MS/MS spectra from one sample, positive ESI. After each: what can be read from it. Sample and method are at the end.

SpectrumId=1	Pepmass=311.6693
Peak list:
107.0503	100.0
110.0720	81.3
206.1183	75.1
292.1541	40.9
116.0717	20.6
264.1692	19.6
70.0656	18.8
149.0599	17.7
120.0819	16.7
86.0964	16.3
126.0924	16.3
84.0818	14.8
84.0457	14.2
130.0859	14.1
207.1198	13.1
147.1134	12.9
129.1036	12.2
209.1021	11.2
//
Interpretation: Small ions: 86.0964 C5H12N+, 84.0818 C5H10N+, 84.0457 C4H6NO+, 70.0656 C4H8N+. Retention time: 2.6 min.

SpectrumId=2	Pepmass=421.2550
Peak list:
123.0550	100.0
403.2415	63.8
339.2294	45.3 = C23H31O2+
95.0858	44.6 = C7H11+
371.2547	43.1
353.2428	39.8
133.1004	34.7 = C10H13+
147.1161	34.1 = C11H15+
199.1466	33.1 = C15H19+
93.0695	29.5 = C7H9+
321.2193	29.1 = C23H29O+
159.1169	26.9 = C12H15+
404.2476	25.9
135.1172	25.2 = C10H15+
157.1007	24.6 = C12H13+
145.1004	23.6 = C11H13+
211.1460	23.6 = C16H19+
227.1426	22.4 = C16H19O+
//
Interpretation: Composition C24H37O6+; not identified further. This scan alone may not settle the call. Estimated probability 0.96. Retention time: 5.0 min.

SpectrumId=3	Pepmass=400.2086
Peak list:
400.2091	100.0 = C18H30N3O7+ (precursor)
354.2016	71.0 = C17H28N3O5+
110.0717	42.8 = C5H8N3+
355.2055	26.8
156.0762	24.3 = C6H10N3O2+
136.0752	23.5 = C8H10NO+
86.0973	20.4 = C5H12N+
398.1965	19.6
129.1024	12.1 = C6H13N2O+
187.1097	12.1
111.0742	10.8
130.0871	9.4 = C6H12NO2+
380.1792	9.3
229.1536	9.3 = C11H21N2O3+
336.1895	9.3 = C17H26N3O4+
175.1194	9.2
70.0664	9.2 = C4H8N+
197.1287	9.1 = C10H17N2O2+
//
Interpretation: Ion formula probably C18H30N3O7+. This scan alone may not settle the call. Estimated probability 0.66. Retention time: 2.7 min.
Possible structures for C18H29N3O7 [M+H]+ (probability): O=C(CCCCCCCC(=O)OCC(O)CO)NC(Cc1cnc[nH]1)C(=O)O (in silico), p=8%; CCC(CO)(CO)COC(=O)CCCCC(=O)NC(Cc1cnc[nH]1)C(=O)O (in silico), p=3%; something else, p=89%

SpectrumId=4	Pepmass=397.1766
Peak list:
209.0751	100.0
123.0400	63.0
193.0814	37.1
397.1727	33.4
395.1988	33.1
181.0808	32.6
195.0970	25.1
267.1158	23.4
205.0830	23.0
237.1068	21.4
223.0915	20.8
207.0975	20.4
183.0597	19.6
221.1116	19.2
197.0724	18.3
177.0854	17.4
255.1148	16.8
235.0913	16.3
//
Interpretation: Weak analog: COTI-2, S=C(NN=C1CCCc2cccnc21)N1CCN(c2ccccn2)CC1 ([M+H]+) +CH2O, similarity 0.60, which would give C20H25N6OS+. Formula candidates: C19H29N2O5S+ 0.11. Retention time: 10.3 min.

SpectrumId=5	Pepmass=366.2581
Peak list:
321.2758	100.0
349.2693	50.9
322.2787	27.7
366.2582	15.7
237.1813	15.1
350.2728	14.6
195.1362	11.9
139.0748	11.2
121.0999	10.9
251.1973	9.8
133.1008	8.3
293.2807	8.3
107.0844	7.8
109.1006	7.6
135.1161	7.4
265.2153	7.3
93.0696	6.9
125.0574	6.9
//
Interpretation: Composition C19H37NNaO4+; not identified further. Another ion of the same compound would help confirm this. Some main peaks are unassigned, so the spectrum may be mixed. Retention time: 7.0 min.

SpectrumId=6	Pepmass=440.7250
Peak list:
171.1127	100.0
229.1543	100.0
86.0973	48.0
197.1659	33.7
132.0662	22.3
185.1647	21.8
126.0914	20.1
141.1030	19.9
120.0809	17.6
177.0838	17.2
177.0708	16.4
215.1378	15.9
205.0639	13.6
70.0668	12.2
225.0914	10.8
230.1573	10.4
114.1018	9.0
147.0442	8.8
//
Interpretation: Small ions: 86.0973 C5H12N+, 70.0668 C4H8N+. Retention time: 3.5 min.

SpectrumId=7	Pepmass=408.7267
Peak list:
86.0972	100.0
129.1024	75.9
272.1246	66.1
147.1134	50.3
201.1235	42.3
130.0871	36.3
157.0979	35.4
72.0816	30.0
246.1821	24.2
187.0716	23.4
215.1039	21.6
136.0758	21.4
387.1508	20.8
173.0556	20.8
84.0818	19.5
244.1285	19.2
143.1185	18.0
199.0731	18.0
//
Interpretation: Small ions: 86.0972 C5H12N+, 84.0818 C5H10N+, 72.0816 C4H10N+. Retention time: 2.9 min.

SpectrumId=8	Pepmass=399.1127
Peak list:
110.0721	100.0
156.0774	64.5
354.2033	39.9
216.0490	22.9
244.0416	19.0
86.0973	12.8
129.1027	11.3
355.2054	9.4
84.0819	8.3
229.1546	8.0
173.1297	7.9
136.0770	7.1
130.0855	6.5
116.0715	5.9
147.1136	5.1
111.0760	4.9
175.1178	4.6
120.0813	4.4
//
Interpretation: Small ions: 116.0715 C5H10NO2+, 86.0973 C5H12N+, 84.0819 C5H10N+. Retention time: 2.7 min.

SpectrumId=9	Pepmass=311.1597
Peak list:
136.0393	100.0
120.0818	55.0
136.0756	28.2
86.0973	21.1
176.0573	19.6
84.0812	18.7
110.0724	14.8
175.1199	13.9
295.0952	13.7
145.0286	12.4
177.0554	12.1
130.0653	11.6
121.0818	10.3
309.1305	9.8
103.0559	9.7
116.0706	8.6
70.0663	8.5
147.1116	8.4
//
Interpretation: Small ions: 116.0706 C5H10NO2+, 86.0973 C5H12N+, 84.0812 C5H10N+, 70.0663 C4H8N+. Retention time: 2.9 min.

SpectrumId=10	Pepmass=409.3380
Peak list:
84.0811	100.0 = C5H10N+
130.0857	92.0 = C6H12NO2+
147.1122	50.6 = C6H15N2O2+
409.3373	21.3 = C24H45N2O3+ (precursor)
95.0861	15.4 = C7H11+
346.3049	12.7
223.0927	11.2
81.0689	10.8 = C6H9+
145.1001	9.1 = C11H13+
407.2399	9.1
129.1019	8.6 = C6H13N2O+
119.0843	8.2 = C9H11+
137.0582	7.7 = C8H9O2+
211.1466	7.6 = C16H19+
137.0965	7.2 = C9H13O+
161.1314	7.1 = C12H17+
149.1346	7.0
181.0829	7.0
//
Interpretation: Tentatively the lipid FA 18:2 amide of lysine (C24H44N2O3, [M+H]+). This scan alone may not settle the call. Estimated probability 0.67. Retention time: 6.2 min.

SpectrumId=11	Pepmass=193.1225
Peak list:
133.1015	100.0 = C10H13+
105.0702	83.8 = C8H9+
128.0499	56.1
146.0602	53.0
91.0550	49.2 = C7H7+
131.0867	17.5 = C10H11+
129.0527	9.9
106.0749	8.7
134.1046	8.3
119.0857	8.2 = C9H11+
79.0556	7.2 = C6H7+
117.0699	5.3 = C9H9+
107.0515	4.9
132.0445	4.6
147.1180	4.5 = C11H15+
92.0592	4.2
118.0664	4.1
147.0609	3.8
//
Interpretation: Ion formula probably C12H17O2+. This scan alone may not settle the call. Estimated probability 0.87. Retention time: 3.0 min.
Possible structures for C12H18O3 [M+H-H2O]+ (probability): Jasmonic acid, CCC=CCC1C(=O)CCC1CC(=O)O, p=10%; something else, p=90%

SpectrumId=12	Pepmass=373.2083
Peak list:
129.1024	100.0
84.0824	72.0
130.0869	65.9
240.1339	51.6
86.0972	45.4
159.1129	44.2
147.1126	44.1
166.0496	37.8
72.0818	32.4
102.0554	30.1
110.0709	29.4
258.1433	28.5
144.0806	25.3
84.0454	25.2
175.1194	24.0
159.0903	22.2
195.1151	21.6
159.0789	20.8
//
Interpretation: Formula candidates: C21H29N2O4+ 0.22. Small ions: 102.0554 C4H8NO2+, 86.0972 C5H12N+, 84.0824 C5H10N+, 84.0454 C4H6NO+, 72.0818 C4H10N+. Retention time: 3.0 min.

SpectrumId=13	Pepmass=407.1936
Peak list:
213.1590	100.0
169.1333	75.1 = C9H17N2O+
407.1929	70.3 = C22H28N2NaO4+ (precursor)
112.1119	40.6 = C7H14N+
86.0972	24.1 = C5H12N+
100.0754	19.6 = C5H10NO+
214.1633	14.4
126.1281	14.4 = C8H16N+
170.1373	11.3
127.0869	9.3 = C6H11N2O+
124.1112	9.1 = C8H14N+
197.1293	8.7
166.0870	8.0 = C9H12NO2+
120.0809	6.3 = C8H10N+
109.1016	6.3 = C8H13+
241.1571	5.7
84.0443	5.6 = C4H6NO+
162.0536	5.0
//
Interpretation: C22H28N2NaO4+; most likely C22H28N2O4 as [M+Na]+. No structure assigned. Another ion of the same compound would help confirm this. Estimated probability 0.85. Retention time: 4.0 min.

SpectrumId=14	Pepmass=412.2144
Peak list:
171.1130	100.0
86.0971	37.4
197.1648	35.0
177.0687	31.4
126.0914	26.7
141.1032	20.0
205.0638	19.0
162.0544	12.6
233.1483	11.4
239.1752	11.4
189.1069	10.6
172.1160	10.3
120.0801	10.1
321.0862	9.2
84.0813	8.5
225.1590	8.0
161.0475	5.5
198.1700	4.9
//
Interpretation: Small ions: 86.0971 C5H12N+, 84.0813 C5H10N+. Retention time: 3.5 min.

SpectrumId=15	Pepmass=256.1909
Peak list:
256.1909	100.0 = C14H26NO3+ (precursor)
238.1798	93.1 = C14H24NO2+
220.1704	55.0 = C14H22NO+
210.0559	16.8
239.1822	14.5
168.0477	13.2
84.0818	12.7 = C5H10N+
105.0715	11.7 = C8H9+
131.0856	9.3 = C10H11+
120.0803	7.7 = C8H10N+
110.0710	7.3
86.0946	6.8 = C5H12N+
225.0552	6.7
94.0648	6.2 = C6H8N+
221.1724	6.0
191.0734	5.9
70.0651	5.8 = C4H8N+
146.0599	5.7
//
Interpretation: Ion formula probably C14H26NO3+. Estimated probability 0.52. Retention time: 2.8 min.

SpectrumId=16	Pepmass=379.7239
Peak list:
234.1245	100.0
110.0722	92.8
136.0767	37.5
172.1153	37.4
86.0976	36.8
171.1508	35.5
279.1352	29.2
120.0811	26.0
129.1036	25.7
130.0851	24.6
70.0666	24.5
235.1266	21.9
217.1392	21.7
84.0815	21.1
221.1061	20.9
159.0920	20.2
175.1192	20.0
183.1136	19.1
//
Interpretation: Small ions: 129.1036 C6H13N2O+, 86.0976 C5H12N+, 84.0815 C5H10N+, 70.0666 C4H8N+. Retention time: 2.6 min.

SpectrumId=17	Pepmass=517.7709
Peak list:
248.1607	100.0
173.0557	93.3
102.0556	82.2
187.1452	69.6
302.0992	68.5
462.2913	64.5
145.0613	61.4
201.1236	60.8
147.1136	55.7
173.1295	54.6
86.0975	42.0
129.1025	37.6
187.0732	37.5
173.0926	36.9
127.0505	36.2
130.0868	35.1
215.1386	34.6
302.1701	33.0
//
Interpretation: Small ions: 102.0556 C4H8NO2+, 86.0975 C5H12N+. Retention time: 2.9 min.

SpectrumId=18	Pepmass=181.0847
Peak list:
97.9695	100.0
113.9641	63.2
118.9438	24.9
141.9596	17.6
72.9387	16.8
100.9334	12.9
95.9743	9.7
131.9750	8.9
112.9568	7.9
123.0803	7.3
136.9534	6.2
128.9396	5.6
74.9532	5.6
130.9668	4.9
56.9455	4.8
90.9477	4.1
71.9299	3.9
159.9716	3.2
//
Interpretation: Likely inorganic or metal-containing ion. Estimated probability 0.80. Retention time: 12.5 min.

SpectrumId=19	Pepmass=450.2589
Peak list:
239.1759	100.0
159.1129	61.4 = C7H15N2O2+
126.0917	52.0 = C7H12NO+
187.1072	23.1 = C8H15N2O3+
240.1790	20.5
120.0811	16.5 = C8H10N+
136.0762	14.5 = C8H10NO+
127.0875	14.1 = C6H11N2O+
146.0816	12.8 = C6H12NO3+
86.0966	11.9 = C5H12N+
166.0862	11.6 = C9H12NO2+
144.1024	10.1 = C7H14NO2+
265.1563	9.9 = C14H21N2O3+
255.1082	9.6
267.1715	9.3
72.0819	8.9 = C4H10N+
187.1444	8.5 = C9H19N2O2+
143.1184	8.1 = C7H15N2O+
//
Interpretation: C23H36N3O6+; most likely C23H35N3O6 as [M+H]+. No structure assigned. This scan alone may not settle the call. Estimated probability 0.80. Retention time: 3.4 min.

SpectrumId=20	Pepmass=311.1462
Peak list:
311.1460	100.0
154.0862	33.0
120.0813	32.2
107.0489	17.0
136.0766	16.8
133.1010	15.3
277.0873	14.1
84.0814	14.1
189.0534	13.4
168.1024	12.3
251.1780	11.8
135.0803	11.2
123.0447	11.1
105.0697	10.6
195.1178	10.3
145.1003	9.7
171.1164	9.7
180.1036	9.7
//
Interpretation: Small ions: 84.0814 C5H10N+. Retention time: 3.7 min.

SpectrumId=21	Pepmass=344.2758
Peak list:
135.1144	100.0
121.1005	96.3 = C9H13+
107.0852	85.6 = C8H11+
76.0396	85.3 = C2H6NO2+
97.1009	74.9 = C7H13+
95.0855	62.8 = C7H11+
93.0689	59.1 = C7H9+
149.1312	56.8 = C11H17+
83.0860	43.1 = C6H11+
81.0696	42.9 = C6H9+
109.1004	42.4 = C8H13+
79.0551	31.6 = C6H7+
163.1468	31.0 = C12H19+
69.0708	29.7 = C5H9+
233.2249	29.4 = C17H29+
97.0637	25.5 = C6H9O+
326.2635	24.9
125.0952	23.0 = C8H13O+
//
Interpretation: Composition C19H38NO4+; not identified further. Likely class: Carboxylic acids and derivatives. Estimated probability 1.00. Retention time: 7.0 min.

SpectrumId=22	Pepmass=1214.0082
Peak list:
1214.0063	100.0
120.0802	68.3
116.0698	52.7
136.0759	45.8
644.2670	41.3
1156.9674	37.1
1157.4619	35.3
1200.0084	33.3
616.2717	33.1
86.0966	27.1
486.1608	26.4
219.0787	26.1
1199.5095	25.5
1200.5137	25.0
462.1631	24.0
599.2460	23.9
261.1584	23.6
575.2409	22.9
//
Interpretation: Small ions: 116.0698 C5H10NO2+, 86.0966 C5H12N+. Retention time: 5.6 min.

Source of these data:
Species: Mus musculus
MS platform: maXis
Preparation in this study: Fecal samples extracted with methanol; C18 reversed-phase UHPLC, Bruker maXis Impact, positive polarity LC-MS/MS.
Material: feces
Method: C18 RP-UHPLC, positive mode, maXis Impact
Extract: methanol
Data set: SEED Mouse Fecal
